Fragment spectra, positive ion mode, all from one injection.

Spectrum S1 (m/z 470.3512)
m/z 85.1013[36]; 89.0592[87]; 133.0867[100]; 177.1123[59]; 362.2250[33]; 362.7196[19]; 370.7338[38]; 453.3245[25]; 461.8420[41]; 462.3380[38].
Mass differences fit NH3 to 453.3245. Small ions: 89.0592 C4H9O2+, 85.1013 C6H13+. Often a marker: 89.0592 (polyethylene glycol unit); isomers are possible. No confident formula. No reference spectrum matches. RT 405 s.

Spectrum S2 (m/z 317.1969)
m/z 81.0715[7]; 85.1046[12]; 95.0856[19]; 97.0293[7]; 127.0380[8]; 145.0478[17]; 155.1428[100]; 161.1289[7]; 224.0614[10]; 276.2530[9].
Small ions: 161.1289 C7H17N2O2+, 155.1428 C10H19O+, 95.0856 C7H11+. Candidate ion formulas, none certain: C17H25N4O2+ (score 0.15, explains 45%). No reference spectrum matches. RT 478 s.

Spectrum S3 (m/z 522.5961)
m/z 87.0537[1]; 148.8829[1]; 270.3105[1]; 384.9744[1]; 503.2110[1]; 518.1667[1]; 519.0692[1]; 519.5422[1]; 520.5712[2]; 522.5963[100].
Ion formula C36H76N+; adduct and structure open. This scan alone may not settle the call. RT 630 s.

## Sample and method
Species: Homo sapiens
Instrument: maXis
Study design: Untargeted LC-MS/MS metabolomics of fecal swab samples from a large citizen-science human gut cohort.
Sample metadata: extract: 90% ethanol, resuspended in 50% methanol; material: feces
Study: AmericanGut3K dataset
